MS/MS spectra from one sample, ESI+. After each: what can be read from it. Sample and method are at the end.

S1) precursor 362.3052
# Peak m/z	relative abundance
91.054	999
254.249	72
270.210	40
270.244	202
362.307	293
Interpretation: Composition C23H40NO2+; not identified further. A better scan would help confirm this. Confidence 0.96. RT = 360 s.
Peak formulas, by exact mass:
- 362.307 = C23H40NO2+ (precursor)
- 91.054 = C7H7+

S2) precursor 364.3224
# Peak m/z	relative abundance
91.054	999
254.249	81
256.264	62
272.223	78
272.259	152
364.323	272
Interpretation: [M]+ of C23H42NO2; a weak lead is benzoxonium chloride, CCCCCCCCCCCC[N+](CCO)(CCO)Cc1ccccc1 or something close to it. Confidence 0.61. RT = 363 s.
Ranked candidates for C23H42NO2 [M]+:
- benzoxonium chloride, CCCCCCCCCCCC[N+](CCO)(CCO)Cc1ccccc1 0.61
- C[N+](C)(CCCCCCCCCCCCC(O)CO)Cc1ccccc1 (in silico) 0.06
- other 0.33
Peak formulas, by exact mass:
- 364.323 = C23H42NO2+ (precursor)
- 256.264 = C16H34NO+
- 91.054 = C7H7+

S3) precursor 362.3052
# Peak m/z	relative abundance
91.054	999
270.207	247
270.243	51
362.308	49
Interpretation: [M]+ of C23H40NO2; probably C[N+](C)(CCCCCCCCCCCCCC(=O)O)Cc1ccccc1 or a near isomer. Confidence 0.77. RT = 364 s.
Ranked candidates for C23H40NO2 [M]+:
- C[N+](C)(CCCCCCCCCCCCCC(=O)O)Cc1ccccc1 0.77
- other 0.23
Peak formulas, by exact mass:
- 362.308 = C23H40NO2+ (precursor)
- 270.243 = C16H32NO2+ loss of C7H8
- 91.054 = C7H7+

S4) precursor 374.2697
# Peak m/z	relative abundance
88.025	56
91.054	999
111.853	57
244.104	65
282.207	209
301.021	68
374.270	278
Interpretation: Ion C23H36NO3+, likely [M+H]+ of C23H35NO3; structure open. Confidence 0.73. RT = 365 s.
Ranked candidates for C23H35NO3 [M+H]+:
- CCCCCCCC1(O)CC2CCCC(C1)N2C(=O)OCc1ccccc1 0.13
- CCCCCCCCCC1CC(=O)CC(C)N1C(=O)OCc1ccccc1 0.04
- CCCCCCCCC1(O)CC2CCC(C1)N2C(=O)OCc1ccccc1 0.04
- benzyl 2-butyl-5-(4-oxoheptyl)pyrrolidine-1-carboxylate, CCCCC1CCC(CCCC(=O)CCC)N1C(=O)OCc1ccccc1 0.03
- other 0.76
Peak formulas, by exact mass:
- 374.270 = C23H36NO3+ (precursor)
- 282.207 = C16H28NO3+ loss of C7H8
- 91.054 = C7H7+

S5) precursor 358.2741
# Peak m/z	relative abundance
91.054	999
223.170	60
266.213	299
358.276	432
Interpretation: Best ion formula, uncertain: C23H36NO2+. Confidence 0.77. RT = 369 s.
Peak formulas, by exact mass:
- 358.276 = C23H36NO2+ (precursor)
- 223.170 = C14H23O2+
- 91.054 = C7H7+

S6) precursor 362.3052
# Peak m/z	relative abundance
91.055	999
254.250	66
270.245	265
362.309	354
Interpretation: [M]+ of C23H40NO2; probably C[N+](C)(CCCCCCCCCCCCCC(=O)O)Cc1ccccc1 or a near isomer. Confidence 0.80. RT = 370 s.
Ranked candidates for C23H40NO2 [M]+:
- C[N+](C)(CCCCCCCCCCCCCC(=O)O)Cc1ccccc1 0.80
- other 0.20
Peak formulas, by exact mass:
- 362.309 = C23H40NO2+ (precursor)
- 91.055 = C7H7+

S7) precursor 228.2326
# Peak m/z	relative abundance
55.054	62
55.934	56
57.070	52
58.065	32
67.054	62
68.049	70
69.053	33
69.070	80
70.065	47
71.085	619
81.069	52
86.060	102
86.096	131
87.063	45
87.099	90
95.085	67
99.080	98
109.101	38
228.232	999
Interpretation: Ion C14H30NO+, likely [M+H]+ of C14H29NO; structure open. Confidence 0.73. RT = 370 s.
Peak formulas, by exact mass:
- 228.232 = C14H30NO+ (precursor)
- 109.101 = C8H13+
- 99.080 = C6H11O+
- 95.085 = C7H11+
- 86.096 = C5H12N+
- 86.060 = C4H8NO+
- 81.069 = C6H9+
- 71.085 = C5H11+
- 70.065 = C4H8N+
- 69.070 = C5H9+
- 68.049 = C4H6N+
- 67.054 = C5H7+
- 58.065 = C3H8N+
- 57.070 = C4H9+
- 55.054 = C4H7+

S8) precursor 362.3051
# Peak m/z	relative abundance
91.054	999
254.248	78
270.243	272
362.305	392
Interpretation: [M]+ of C23H40NO2; probably C[N+](C)(CCCCCCCCCCCCCC(=O)O)Cc1ccccc1 or a near isomer. Confidence 0.80. RT = 376 s.
Ranked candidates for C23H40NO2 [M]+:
- C[N+](C)(CCCCCCCCCCCCCC(=O)O)Cc1ccccc1 0.80
- other 0.20
Peak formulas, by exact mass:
- 362.305 = C23H40NO2+ (precursor)
- 270.243 = C16H32NO2+ loss of C7H8
- 254.248 = C16H32NO+
- 91.054 = C7H7+

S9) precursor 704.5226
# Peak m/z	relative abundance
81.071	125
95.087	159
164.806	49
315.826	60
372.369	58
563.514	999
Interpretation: Composition C38H75NO8P+; not identified further. RT = 377 s

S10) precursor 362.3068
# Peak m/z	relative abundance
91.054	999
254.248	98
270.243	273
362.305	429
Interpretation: [M]+ of C23H40NO2; probably C[N+](C)(CCCCCCCCCCCCCC(=O)O)Cc1ccccc1 or a near isomer. Confidence 0.80. RT = 380 s.
Ranked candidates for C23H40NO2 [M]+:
- C[N+](C)(CCCCCCCCCCCCCC(=O)O)Cc1ccccc1 0.80
- other 0.20
Peak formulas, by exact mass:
- 362.305 = C23H40NO2+ (precursor)
- 270.243 = C16H32NO2+ loss of C7H8
- 254.248 = C16H32NO+
- 91.054 = C7H7+

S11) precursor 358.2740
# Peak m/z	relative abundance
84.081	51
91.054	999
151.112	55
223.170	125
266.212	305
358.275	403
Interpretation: Best ion formula, uncertain: C23H36NO2+. Confidence 0.77. RT = 387 s.
Peak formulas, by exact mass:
- 358.275 = C23H36NO2+ (precursor)
- 151.112 = C10H15O+
- 91.054 = C7H7+
- 84.081 = C5H10N+

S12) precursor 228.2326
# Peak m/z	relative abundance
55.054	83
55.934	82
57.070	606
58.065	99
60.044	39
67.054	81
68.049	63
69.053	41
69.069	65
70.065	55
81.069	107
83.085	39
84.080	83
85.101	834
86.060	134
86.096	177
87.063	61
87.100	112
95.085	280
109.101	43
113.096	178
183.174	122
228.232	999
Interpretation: Ion C14H30NO+, likely [M+H]+ of C14H29NO; structure open. A better scan would help confirm this. Confidence 0.88. RT = 388 s.
Peak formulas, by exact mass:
- 228.232 = C14H30NO+ (precursor)
- 183.174 = C12H23O+ loss of C2H7N
- 113.096 = C7H13O+
- 109.101 = C8H13+
- 95.085 = C7H11+
- 86.096 = C5H12N+
- 86.060 = C4H8NO+
- 85.101 = C6H13+
- 84.080 = C5H10N+
- 83.085 = C6H11+
- 81.069 = C6H9+
- 70.065 = C4H8N+
- 69.069 = C5H9+
- 68.049 = C4H6N+
- 67.054 = C5H7+
- 60.044 = C2H6NO+
- 58.065 = C3H8N+
- 57.070 = C4H9+
- 55.054 = C4H7+

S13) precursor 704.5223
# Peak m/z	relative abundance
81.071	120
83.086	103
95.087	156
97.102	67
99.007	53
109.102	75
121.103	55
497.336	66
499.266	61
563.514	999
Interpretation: Composition C38H75NO8P+; not identified further. RT = 392 s

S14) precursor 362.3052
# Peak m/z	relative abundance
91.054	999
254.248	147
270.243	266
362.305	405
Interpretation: [M]+ of C23H40NO2; probably C[N+](C)(CCCCCCCCCCCCCC(=O)O)Cc1ccccc1 or a near isomer. Confidence 0.80. RT = 393 s.
Ranked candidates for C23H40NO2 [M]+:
- C[N+](C)(CCCCCCCCCCCCCC(=O)O)Cc1ccccc1 0.80
- other 0.20
Peak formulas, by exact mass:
- 362.305 = C23H40NO2+ (precursor)
- 270.243 = C16H32NO2+ loss of C7H8
- 254.248 = C16H32NO+
- 91.054 = C7H7+

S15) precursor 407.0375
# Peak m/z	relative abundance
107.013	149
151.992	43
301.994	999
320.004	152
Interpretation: Formula candidates: C17H15N2O6S2+, score 0.50. Top candidate: [M+H]+ of C17H14N2O6S2. Assuming C17H15N2O6S2+: peaks explained: 320.004 C14H10NO4S2+, 301.994 C14H8NO3S2+. RT = 397 s

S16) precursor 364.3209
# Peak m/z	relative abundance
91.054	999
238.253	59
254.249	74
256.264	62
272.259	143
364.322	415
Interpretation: [M]+ of C23H42NO2; a weak lead is benzoxonium chloride, CCCCCCCCCCCC[N+](CCO)(CCO)Cc1ccccc1 or something close to it. Confidence 0.61. RT = 398 s.
Ranked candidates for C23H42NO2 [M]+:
- benzoxonium chloride, CCCCCCCCCCCC[N+](CCO)(CCO)Cc1ccccc1 0.61
- C[N+](C)(CCCCCCCCCCCCC(O)CO)Cc1ccccc1 (in silico) 0.06
- other 0.33
Peak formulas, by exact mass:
- 364.322 = C23H42NO2+ (precursor)
- 254.249 = C16H32NO+
- 238.253 = C16H32N+
- 91.054 = C7H7+

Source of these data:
Sample origin: Escherichia coli
MS platform: Orbitrap ID-X
Run details: extract: butanol; method: Orbitrap ID-X LC-MS/MS
Data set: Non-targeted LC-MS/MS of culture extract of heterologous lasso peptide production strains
